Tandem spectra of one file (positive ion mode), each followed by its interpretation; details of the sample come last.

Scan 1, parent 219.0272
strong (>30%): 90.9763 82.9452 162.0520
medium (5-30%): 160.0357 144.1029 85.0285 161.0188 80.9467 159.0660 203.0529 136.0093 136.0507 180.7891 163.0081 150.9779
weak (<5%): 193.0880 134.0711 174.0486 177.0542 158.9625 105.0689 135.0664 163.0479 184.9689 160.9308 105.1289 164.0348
Fragments with one fitting formula: 85.0285 C4H5O2+. Retention time: 0.3 min.

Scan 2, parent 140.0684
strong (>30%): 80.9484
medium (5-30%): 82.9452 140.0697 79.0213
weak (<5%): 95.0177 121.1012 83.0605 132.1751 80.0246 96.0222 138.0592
Best ion formula, uncertain: C5H11NNaO2+. Another ion of the same compound would help confirm this. Some main peaks are unassigned, so the spectrum may be mixed. Retention time: 0.3 min.

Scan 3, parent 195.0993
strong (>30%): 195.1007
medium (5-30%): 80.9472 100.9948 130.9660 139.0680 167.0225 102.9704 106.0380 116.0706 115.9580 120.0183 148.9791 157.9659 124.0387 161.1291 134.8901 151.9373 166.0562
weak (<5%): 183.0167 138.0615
Best ion formula, uncertain: C9H16NaO3+. This scan alone may not settle the call. Retention time: 0.4 min.

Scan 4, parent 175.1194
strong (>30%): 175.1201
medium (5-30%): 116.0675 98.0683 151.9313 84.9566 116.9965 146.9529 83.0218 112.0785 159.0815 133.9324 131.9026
Best ion formula, uncertain: C6H15N4O2+. This scan alone may not settle the call. Some main peaks are unassigned, so the spectrum may be mixed. Retention time: 0.5 min.

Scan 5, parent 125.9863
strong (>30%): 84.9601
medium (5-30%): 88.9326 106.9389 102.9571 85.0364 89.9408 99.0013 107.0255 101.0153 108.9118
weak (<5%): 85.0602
Likely inorganic or metal-containing ion. Retention time: 0.5 min.

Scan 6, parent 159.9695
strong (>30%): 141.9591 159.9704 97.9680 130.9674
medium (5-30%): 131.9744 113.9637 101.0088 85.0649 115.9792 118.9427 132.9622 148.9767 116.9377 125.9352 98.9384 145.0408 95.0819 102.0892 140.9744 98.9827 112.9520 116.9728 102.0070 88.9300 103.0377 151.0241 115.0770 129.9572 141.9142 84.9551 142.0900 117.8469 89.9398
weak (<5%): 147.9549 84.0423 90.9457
Likely inorganic or metal-containing ion. Retention time: 0.5 min.

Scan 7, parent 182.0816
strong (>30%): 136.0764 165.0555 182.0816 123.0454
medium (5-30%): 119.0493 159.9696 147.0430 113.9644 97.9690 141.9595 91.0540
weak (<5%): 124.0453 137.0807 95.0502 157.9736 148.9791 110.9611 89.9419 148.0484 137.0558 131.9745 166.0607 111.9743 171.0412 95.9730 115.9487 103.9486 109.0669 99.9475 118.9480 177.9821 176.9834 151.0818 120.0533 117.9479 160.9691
C9H11NO3, seen as [M+H]+; assigned to Tyrosine, NC(Cc1ccc(O)cc1)C(=O)O. This scan alone may not settle the call. Retention time: 0.6 min.
Assigned peaks: m/z 91.0540 C7H7+ benzyl/tropylium | m/z 119.0493 C8H7O+ loss of CH5NO2 | m/z 136.0764 C8H10NO+ tyrosine immonium | m/z 165.0555 C9H9O3+ loss of NH3 | m/z 182.0816 precursor
Ranked candidates for C9H11NO3 [M+H]+: Tyrosine, NC(Cc1ccc(O)cc1)C(=O)O, p=91% | none of these, p=9%

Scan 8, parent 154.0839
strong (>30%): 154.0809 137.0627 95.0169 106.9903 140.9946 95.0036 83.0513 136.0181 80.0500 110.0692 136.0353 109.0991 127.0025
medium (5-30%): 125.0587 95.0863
Best ion formula, uncertain: C6H13NNaO2+. This scan alone may not settle the call. Retention time: 0.6 min.

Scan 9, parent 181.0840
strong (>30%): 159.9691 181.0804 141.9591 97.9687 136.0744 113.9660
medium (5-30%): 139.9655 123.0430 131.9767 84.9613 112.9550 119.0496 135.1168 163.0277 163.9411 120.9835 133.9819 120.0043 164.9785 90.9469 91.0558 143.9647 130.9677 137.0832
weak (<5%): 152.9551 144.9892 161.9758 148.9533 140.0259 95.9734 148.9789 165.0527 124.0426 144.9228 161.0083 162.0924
Likely inorganic or metal-containing ion. Retention time: 0.7 min.

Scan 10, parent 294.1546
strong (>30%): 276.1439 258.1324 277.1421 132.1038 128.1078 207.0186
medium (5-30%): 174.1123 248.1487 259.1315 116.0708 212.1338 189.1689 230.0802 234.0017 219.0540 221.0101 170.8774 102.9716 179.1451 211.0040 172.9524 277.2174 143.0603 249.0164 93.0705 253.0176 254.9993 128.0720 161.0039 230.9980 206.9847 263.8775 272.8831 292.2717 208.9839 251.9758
Best ion formula, uncertain: C12H24NO7+. Some main peaks are unassigned, so the spectrum may be mixed. Retention time: 0.7 min.

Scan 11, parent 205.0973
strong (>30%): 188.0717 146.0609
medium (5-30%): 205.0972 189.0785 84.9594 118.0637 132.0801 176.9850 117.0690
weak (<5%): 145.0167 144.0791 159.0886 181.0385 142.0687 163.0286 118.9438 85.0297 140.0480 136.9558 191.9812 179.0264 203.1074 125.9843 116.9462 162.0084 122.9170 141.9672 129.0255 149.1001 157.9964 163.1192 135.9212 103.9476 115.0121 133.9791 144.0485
Ion C11H13N2O2+, likely [M+H]+ of C11H12N2O2; structure open. This scan alone may not settle the call. Retention time: 0.7 min.
Assigned peaks: m/z 132.0801 C9H10N+ loss of C2H3NO2 | m/z 146.0609 C9H8NO+ loss of C2H5NO | m/z 188.0717 C11H10NO2+ loss of NH3 | m/z 189.0785 C11H11NO2+• | m/z 205.0972 precursor
Ranked candidates for C11H12N2O2 [M+H]+: Tryptophan, NC(Cc1c[nH]c2ccccc12)C(=O)O, p=16% | 2-(1H-indol-3-ylmethylamino)acetic acid, O=C(O)CNCc1c[nH]c2ccccc12, p=11% | none of these, p=73%

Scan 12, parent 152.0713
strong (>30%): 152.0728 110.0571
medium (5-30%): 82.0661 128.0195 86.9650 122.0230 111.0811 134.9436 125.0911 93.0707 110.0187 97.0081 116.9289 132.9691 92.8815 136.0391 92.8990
Fragments with one fitting formula: 93.0707 C7H9+, 82.0661 C5H8N+. Retention time: 0.7 min.

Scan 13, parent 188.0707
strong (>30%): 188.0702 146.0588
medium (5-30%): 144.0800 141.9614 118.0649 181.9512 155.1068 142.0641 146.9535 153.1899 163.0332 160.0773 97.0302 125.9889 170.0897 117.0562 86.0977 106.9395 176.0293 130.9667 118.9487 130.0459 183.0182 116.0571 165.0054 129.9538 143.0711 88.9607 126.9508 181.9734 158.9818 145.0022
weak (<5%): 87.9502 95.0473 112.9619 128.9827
Ion formula C11H10NO2+; adduct and structure open. Retention time: 0.8 min.

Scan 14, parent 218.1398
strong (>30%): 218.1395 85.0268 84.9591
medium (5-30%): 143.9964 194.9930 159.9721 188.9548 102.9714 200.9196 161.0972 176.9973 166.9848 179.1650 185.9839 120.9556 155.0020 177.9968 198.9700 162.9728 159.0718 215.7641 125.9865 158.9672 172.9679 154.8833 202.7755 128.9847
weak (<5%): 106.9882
Ion formula C10H20NO4+; adduct and structure open. This scan alone may not settle the call. Some main peaks are unassigned, so the spectrum may be mixed. Retention time: 0.8 min.

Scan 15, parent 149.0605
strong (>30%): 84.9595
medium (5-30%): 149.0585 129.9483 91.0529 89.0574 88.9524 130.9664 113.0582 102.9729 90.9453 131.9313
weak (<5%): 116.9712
Best ion formula, uncertain: C9H9O2+. This scan alone may not settle the call. Some main peaks are unassigned, so the spectrum may be mixed. Retention time: 0.9 min.

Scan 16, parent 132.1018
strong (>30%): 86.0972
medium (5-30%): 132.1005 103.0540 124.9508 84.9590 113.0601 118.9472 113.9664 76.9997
Tentatively Leucine, CC(C)CC(N)C(=O)O or a related isomer (C6H13NO2, [M+H]+). Class: Carboxylic acids and derivatives. Retention time: 0.9 min.
Assigned peaks: m/z 86.0972 C5H12N+ loss of CH2O2
Ranked candidates for C6H13NO2 [M+H]+: Leucine, CC(C)CC(N)C(=O)O, p=59% | Isoleucine, CCC(C)C(N)C(=O)O, p=5% | none of these, p=36%

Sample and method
Sample origin: Homo sapiens
Mass spectrometer: maXis 4G
Study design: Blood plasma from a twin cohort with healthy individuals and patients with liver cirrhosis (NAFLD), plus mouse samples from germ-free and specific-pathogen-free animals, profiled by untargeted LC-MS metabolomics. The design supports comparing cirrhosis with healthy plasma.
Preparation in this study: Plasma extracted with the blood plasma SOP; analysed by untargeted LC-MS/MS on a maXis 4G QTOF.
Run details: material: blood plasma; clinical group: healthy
Dataset: Nobel twin study blood plasma
